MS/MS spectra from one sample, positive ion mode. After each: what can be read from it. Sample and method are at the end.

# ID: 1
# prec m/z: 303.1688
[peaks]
- 303.1677,15 <C17H23N2O3+ precursor>
- 290.1556,11
- 286.1167,16
- 258.1233,22 <C16H18O3+•>
- 246.0870,13
- 242.0866,12
- 240.1309,13
- 222.0813,11
- 219.1137,11 <C12H15N2O2+ loss of C5H8O>
- 216.1155,14 <C14H16O2+•>
- 215.1072,19 <C14H15O2+ loss of C3H8N2O>
- 211.1152,15
- 210.1449,16
- 197.0963,16 <C14H13O+>
- 187.1214,11
- 179.0915,13
- 178.1268,12
- 177.1000,16
- 170.0807,11 <C8H12NO3+>
- 163.0988,17 <C10H13NO+•>
- 162.0538,11 <C9H8NO2+>
- 150.1036,11 <C10H14O+•>
- 149.0706,12 <C8H9N2O+>
- 123.0593,11
- 120.0669,11
- 112.0797,11
- 111.0443,18 <C6H7O2+>
- 110.0700,12
- 109.0647,12 <C7H9O+>
- 106.0719,21
- 105.0703,100 <C8H9+>
- 103.0550,11 <C8H7+>
- 93.0714,13
- 93.0445,14 <C5H5N2+>
- 88.0406,12
- 84.0403,11
//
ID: Ion C17H23N2O3+, likely [M+H]+ of C17H22N2O3; structure open. A better scan would help confirm this. It comes off at 151 s.

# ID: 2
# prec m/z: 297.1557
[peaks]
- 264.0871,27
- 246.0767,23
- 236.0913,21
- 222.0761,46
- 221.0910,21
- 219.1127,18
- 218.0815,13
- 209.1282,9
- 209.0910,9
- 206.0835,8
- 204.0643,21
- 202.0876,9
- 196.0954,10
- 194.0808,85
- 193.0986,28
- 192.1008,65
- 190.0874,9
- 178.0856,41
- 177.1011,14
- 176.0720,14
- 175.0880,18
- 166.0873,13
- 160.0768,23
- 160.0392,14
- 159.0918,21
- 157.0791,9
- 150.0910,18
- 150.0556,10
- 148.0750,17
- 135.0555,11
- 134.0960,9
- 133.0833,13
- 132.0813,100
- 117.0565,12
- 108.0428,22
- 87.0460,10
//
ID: By mass alone: 134.0960 C9H12N+, 132.0813 C9H10N+. Tentative formulas, best first: C13H21N4O4+, score 0.15. It comes off at 139 s.

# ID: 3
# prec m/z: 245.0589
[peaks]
- 203.0913,13
- 198.0844,11
- 192.1024,10
- 186.0711,10
- 184.1160,10
- 175.0854,10
- 168.0808,22
- 162.1168,11
- 160.0836,11
- 159.0889,14
- 156.1167,15
- 156.0773,15
- 155.0835,14
- 154.0610,10
- 154.0352,10
- 147.1065,10
- 143.0384,12
- 142.0309,100 <C6H8NOS+>
- 135.0582,11
- 133.0673,11 <C6H13OS+>
- 124.0781,10
- 124.0183,15
- 121.0642,11 <C8H9O+>
- 119.0636,15
- 115.0503,10 <C4H7N2O2+>
- 114.0347,21
- 110.1033,10
- 108.0619,10
- 108.0454,30 <C6H6NO+>
- 107.0494,11 <C7H7O+>
- 106.0610,10
- 98.0036,10
- 96.0431,11
- 95.0867,11 <C7H11+>
- 92.0536,10 <C3H10NS+>
- 80.0618,11
//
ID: Best ion formula, uncertain: C9H13N2O4S+. A better scan would help confirm this. It comes off at 131 s.

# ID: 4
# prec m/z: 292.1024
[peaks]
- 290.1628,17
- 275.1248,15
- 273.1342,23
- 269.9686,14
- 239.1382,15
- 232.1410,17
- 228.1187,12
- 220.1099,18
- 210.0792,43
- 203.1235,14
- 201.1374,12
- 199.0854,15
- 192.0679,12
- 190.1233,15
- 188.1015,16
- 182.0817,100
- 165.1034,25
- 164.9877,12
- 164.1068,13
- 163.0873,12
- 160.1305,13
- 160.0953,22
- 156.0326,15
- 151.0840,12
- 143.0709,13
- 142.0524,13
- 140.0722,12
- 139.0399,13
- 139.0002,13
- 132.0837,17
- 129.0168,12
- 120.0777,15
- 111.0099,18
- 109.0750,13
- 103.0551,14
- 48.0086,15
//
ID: The ion is C11H18NO8+. A better scan would help confirm this. Much of the strong signal is not assigned to this ion. It comes off at 155 s.

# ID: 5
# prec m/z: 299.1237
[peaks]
- 266.1055,13
- 264.0849,16 <C13H14NO5+ loss of H2O + NH3>
- 246.0761,31 <C13H12NO4+ loss of 2 H2O + NH3>
- 236.0916,23 <C12H14NO4+ loss of CH5NO2>
- 222.0759,64 <C11H12NO4+ loss of C2H7NO2>
- 220.0969,10 <C12H14NO3+ loss of CH5NO3>
- 219.1105,20
- 210.0761,28 <C10H12NO4+ loss of C3H7NO2>
- 209.0935,18 <C10H13N2O3+ loss of C3H6O3>
- 206.0798,30 <C11H12NO3+ loss of C2H7NO3>
- 204.1055,16
- 204.0653,12 <C11H10NO3+ loss of C2H9NO3>
- 202.0871,18 <C12H12NO2+ loss of CH7NO4>
- 194.0814,100 <C10H12NO3+>
- 192.1017,35 <C11H14NO2+>
- 178.0863,36 <C10H12NO2+>
- 177.1003,12
- 176.1074,10 <C11H14NO+>
- 175.0907,12
- 174.0932,12
- 166.0884,15
- 162.0916,17 <C10H12NO+>
- 160.0758,27 <C10H10NO+>
- 159.0950,10
- 150.0912,11 <C9H12NO+>
- 150.0554,11 <C8H8NO2+>
- 148.0766,33 <C9H10NO+>
- 136.0773,13
- 134.0583,16
- 133.0825,11
- 132.0811,41 <C9H10N+>
- 118.0630,10
- 110.0596,11 <C6H8NO+>
- 108.0430,10
- 106.0657,14 <C7H8N+>
- 87.0435,26 <C4H7O2+>
//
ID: Best ion formula, uncertain: C13H19N2O6+. It comes off at 136 s.

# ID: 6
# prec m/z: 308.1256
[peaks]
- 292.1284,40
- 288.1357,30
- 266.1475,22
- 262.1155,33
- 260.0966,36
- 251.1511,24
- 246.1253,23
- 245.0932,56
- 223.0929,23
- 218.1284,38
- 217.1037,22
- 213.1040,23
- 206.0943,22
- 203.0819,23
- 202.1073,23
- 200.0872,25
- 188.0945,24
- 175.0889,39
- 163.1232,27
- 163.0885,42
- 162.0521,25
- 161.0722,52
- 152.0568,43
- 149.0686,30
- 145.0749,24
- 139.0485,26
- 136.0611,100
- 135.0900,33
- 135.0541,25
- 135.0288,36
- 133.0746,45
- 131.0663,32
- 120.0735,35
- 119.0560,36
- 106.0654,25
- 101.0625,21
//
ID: Best ion formula, uncertain: C17H19NNaO3+. This ion alone may not settle the call. Much of the strong signal is not assigned to this ion. It comes off at 135 s.

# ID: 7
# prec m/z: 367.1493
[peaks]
- 365.1743,11
- 332.1145,24 <C17H18NO6+ loss of H2O + NH3>
- 305.1486,12 <C16H21N2O4+ loss of CH2O3>
- 303.1364,18
- 303.0127,12
- 289.0777,14
- 281.1447,13
- 237.1226,13 <C12H17N2O3+>
- 229.0990,42
- 228.0916,12
- 220.0809,11 <C8H14NO6+>
- 207.1120,13 <C11H15N2O2+>
- 202.0838,15
- 189.0738,14
- 188.0702,100 <C11H10NO2+>
- 186.0955,11
- 185.0804,11 <C9H13O4+>
- 183.0944,11
- 182.0612,14 <C12H8NO+>
- 178.0889,11
- 170.0578,15 <C8H10O4+•>
- 159.0898,13
- 158.0982,14
- 158.0817,14 <C7H12NO3+>
- 156.0803,44 <C11H10N+>
- 154.0559,11
- 147.0611,16
- 146.0958,12 <C10H12N+>
- 146.0616,70
- 145.0719,13
- 144.0784,47
- 142.0478,12
- 132.0803,33 <C9H10N+>
- 130.0652,22 <C9H8N+>
- 126.0516,14
- 118.0628,16
//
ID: [M+H]+ of C17H22N2O7; a weak lead is 1-beta-D-Glucopyranosyl-L-tryptophan, NC(Cc1cn(C2OC(CO)C(O)C(O)C2O)c2ccccc12)C(=O)O or something close to it. It comes off at 154 s.
Ranked candidates for C17H22N2O7 [M+H]+: 1-beta-D-Glucopyranosyl-L-tryptophan, NC(Cc1cn(C2OC(CO)C(O)C(O)C2O)c2ccccc12)C(=O)O 0.27; N-(1-Deoxy-1-fructosyl)tryptophan, O=C(O)C(Cc1c[nH]c2ccccc12)NCC1(O)OC(CO)C(O)C1O 0.07; O=CC(NC(Cc1c[nH]c2ccccc12)C(=O)O)C(O)C(O)C(O)CO (in silico) 0.03; O=C(O)C(Cc1c[nH]c2ccccc12)NC1OC(CO)C(O)C(O)C1O 0.03; other 0.60

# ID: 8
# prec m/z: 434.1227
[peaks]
- 432.2135,21
- 359.0881,25 <C14H19N2O7S+ loss of C2H5NO2>
- 288.0723,18
- 287.0712,76 <C11H15N2O5S+>
- 259.0685,32 <C10H13NO7+•>
- 251.1377,40 <C13H19N2O3+>
- 245.0563,24
- 233.0548,19 <C11H9N2O4+>
- 231.0433,48 <C8H11N2O4S+>
- 230.0498,18
- 223.0629,19 <C8H15O5S+>
- 217.0694,18
- 212.0449,22 <C11H6N3O2+>
- 203.0445,25 <C10H7N2O3+>
- 202.0521,49 <C8H12NO3S+>
- 194.0314,18 <C8H6N2O4+•>
- 187.0540,46
- 185.0281,39
- 184.0438,100
- 181.0637,19
- 179.0455,25 <C8H7N2O3+>
- 177.0329,31
- 163.0353,58 <C4H7N2O5+>
- 162.0232,31
- 159.0137,34 <C2H7O8+>
- 157.0338,20 <C3H9O7+>
- 156.0569,29 <C11H8O+•>
- 155.0758,19
- 153.0669,25 <C7H9N2O2+>
- 145.0469,20
- 143.0153,20 <C6H7O2S+>
- 132.0136,20
- 130.0484,35
- 127.0375,62 <C4H5N3O2+•>
- 126.0558,47 <C6H8NO2+>
- 114.0353,47
//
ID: Ion C16H24N3O9S+, likely [M+H]+ of C16H23N3O9S; structure open. It comes off at 144 s.

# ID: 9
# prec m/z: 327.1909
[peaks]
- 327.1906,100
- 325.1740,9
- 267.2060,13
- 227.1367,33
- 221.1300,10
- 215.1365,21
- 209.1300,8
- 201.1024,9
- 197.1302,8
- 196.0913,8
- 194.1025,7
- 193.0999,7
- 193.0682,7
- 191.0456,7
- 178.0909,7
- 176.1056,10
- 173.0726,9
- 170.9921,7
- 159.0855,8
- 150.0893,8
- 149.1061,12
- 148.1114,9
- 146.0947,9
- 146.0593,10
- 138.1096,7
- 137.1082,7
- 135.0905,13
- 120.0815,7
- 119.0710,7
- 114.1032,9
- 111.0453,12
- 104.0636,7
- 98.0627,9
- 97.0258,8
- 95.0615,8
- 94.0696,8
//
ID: By mass alone: 137.1082 C8H13N2+, 120.0815 C8H10N+, 119.0710 C5H11O3+, 95.0615 C5H7N2+. Commonly read as 120.0815 (phenylalanine immonium), though other structures fit. It comes off at 131 s.

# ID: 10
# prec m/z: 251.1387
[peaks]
- 249.1249,3
- 234.1119,5 <C13H16NO3+ loss of NH3>
- 173.1134,3
- 164.0419,7
- 163.0392,100 <C9H7O3+ caffeoyl acylium>
- 146.0327,4
- 145.0286,22
- 137.1061,3
- 136.0489,6
- 135.0434,34 <C8H7O2+ (*C=Cc1ccc(O)c(O)c1)>
- 117.0326,18 <C8H5O+>
- 107.0530,2
- 89.0380,5 <C7H5+>
//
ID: Likely Caffeoyl putrescin, NCCCCNC(=O)C=Cc1ccc(O)c(O)c1 (C13H18N2O3, [M+H]+). Likely class: Cinnamic acids and derivatives. It comes off at 138 s.
Ranked candidates for C13H18N2O3 [M+H]+: Caffeoyl putrescin, NCCCCNC(=O)C=Cc1ccc(O)c(O)c1 0.86; other 0.14

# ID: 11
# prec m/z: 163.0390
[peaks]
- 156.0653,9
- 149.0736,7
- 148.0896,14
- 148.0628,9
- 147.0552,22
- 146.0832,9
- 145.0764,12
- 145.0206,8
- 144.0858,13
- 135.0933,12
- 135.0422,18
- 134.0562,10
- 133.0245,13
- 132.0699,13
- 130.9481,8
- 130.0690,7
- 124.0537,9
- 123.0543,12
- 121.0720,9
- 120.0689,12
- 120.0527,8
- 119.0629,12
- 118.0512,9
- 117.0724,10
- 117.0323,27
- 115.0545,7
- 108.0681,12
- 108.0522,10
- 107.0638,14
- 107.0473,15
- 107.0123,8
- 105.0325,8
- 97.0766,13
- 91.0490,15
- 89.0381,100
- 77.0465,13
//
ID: The ion is C9H7O3+. Much of the strong signal is not assigned to this ion. It comes off at 144 s.

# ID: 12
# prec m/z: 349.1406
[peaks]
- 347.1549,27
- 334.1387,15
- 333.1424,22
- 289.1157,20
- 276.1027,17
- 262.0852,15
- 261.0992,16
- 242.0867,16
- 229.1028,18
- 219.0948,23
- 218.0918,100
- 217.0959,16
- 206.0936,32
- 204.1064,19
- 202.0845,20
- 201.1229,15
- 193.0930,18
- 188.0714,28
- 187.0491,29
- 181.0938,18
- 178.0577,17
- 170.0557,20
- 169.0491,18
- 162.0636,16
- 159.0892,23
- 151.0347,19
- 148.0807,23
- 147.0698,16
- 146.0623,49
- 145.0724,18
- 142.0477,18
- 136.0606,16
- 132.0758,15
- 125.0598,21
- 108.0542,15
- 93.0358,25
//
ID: Best ion formula, uncertain: C17H21N2O6+. This ion alone may not settle the call. It comes off at 130 s.

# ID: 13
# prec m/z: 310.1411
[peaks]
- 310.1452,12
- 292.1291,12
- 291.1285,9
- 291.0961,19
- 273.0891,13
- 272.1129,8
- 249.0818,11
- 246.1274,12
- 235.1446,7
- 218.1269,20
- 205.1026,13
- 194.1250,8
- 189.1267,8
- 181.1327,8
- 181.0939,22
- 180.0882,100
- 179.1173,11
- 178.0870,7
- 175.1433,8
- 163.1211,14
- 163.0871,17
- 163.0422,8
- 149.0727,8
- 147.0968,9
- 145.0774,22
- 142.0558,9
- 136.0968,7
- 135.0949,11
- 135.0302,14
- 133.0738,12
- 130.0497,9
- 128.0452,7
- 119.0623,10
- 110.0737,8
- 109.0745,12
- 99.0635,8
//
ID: Neutral losses: H2O to 292.1291. By mass alone: 136.0968 C5H14NO3+, 130.0497 C5H8NO3+. It comes off at 146 s.

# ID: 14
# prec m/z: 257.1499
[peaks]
- 257.1474,22 <C12H21N2O4+ precursor>
- 239.1384,74 <C12H19N2O3+ loss of H2O>
- 222.1283,15
- 221.1270,65 <C12H17N2O2+ loss of 2 H2O>
- 209.1307,17
- 203.1166,15 <C12H15N2O+ loss of 3 H2O>
- 191.1181,17 <C11H15N2O+ loss of CH6O3>
- 189.1068,14
- 178.1135,15
- 177.1031,22 <C10H13N2O+ loss of C2H8O3>
- 175.1246,26
- 173.1077,20 <C11H13N2+ loss of CH8O4>
- 171.0917,14 <C11H11N2+ loss of CH10O4>
- 165.1009,73 <C9H13N2O+ loss of C3H8O3>
- 164.0939,29 <C9H12N2O+•>
- 160.0979,23 <C7H14NO3+ loss of C5H7NO>
- 159.0907,30 <C10H11N2+ loss of C2H10O4>
- 158.0799,14
- 149.1070,41 <C9H13N2+>
- 147.0924,100 <C9H11N2+>
- 146.0826,62
- 145.0748,24 <C9H9N2+>
- 144.0679,19 <C9H8N2+•>
- 136.0990,35 <C8H12N2+•>
- 135.0909,32 <C8H11N2+>
- 134.0851,20 <C8H10N2+•>
- 133.0744,30
- 132.0693,31 <C8H8N2+•>
- 122.0813,26 <C4H12NO3+>
- 121.0758,21 <C7H9N2+>
- 118.0660,22 <C8H8N+>
- 109.0750,16 <C6H9N2+>
- 108.0667,16 <C3H10NO3+>
- 107.0595,38 <C6H7N2+>
- 106.0652,14 <C7H8N+>
- 80.0522,15
//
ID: [M+H]+ of C12H20N2O4; a weak lead is 4-[5-(3,4-dihydroxybutyl)pyrazin-2-yl]butane-1,2-diol, OCC(O)CCc1cnc(CCC(O)CO)cn1 or something close to it. Likely class: Diazines. It comes off at 130 s.
Ranked candidates for C12H20N2O4 [M+H]+: 4-[5-(3,4-dihydroxybutyl)pyrazin-2-yl]butane-1,2-diol, OCC(O)CCc1cnc(CCC(O)CO)cn1 0.12; other 0.88

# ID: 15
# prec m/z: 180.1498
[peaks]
- 164.1249,8
- 164.0746,4
- 163.1238,35 <C10H15N2+ loss of NH3>
- 163.0844,4
- 153.1408,4
- 149.1057,4
- 148.1016,4
- 147.0928,9
- 146.0546,3
- 137.0775,4
- 136.1051,5
- 136.1011,4
- 136.0593,4
- 135.0918,10 <C8H11N2+ loss of C2H7N>
- 134.0807,12
- 133.0745,35
- 132.0684,7
- 125.1280,3
- 125.0688,9
- 122.0862,8
- 121.1171,6
- 121.0753,41 <C7H9N2+ loss of C3H9N>
- 119.0605,9
- 118.0624,5
- 110.0831,5
- 110.0596,4
- 110.0334,4
- 109.0728,8
- 109.0398,4
- 108.0676,100 <C6H8N2+•>
- 107.0611,12 <C6H7N2+ loss of C4H11N>
- 106.0561,5
- 95.0591,5
- 94.0654,5 <C6H8N+ loss of C4H10N2>
- 93.0461,8
- 80.0506,6 <C5H6N+>
//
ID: Ion C10H18N3+, likely [M+H]+ of C10H17N3; structure open. It comes off at 140 s.

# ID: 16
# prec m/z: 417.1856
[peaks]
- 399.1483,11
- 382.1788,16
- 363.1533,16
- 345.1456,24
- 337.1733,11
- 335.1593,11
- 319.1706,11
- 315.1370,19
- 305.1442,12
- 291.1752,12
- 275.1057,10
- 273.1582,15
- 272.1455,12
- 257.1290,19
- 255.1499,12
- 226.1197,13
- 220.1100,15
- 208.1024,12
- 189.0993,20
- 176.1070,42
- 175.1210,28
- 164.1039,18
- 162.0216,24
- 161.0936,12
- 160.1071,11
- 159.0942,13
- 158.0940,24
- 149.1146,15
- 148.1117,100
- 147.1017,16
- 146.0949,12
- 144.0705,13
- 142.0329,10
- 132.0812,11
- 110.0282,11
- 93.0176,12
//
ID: Neutral losses: 3 H2O to 363.1533. By mass alone: 160.1071 C6H14N3O2+, 148.1117 C10H14N+, 132.0812 C9H10N+. It comes off at 133 s.

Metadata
Organism or sample type: Solanum tuberosum
Mass spectrometer: maXis Impact
Preparation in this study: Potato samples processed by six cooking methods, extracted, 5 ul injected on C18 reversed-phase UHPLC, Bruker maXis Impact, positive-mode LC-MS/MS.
Strain: All Red
Method: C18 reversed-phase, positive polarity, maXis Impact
Treatment: Fries
Flesh color: Red
Material: potato tuber
Data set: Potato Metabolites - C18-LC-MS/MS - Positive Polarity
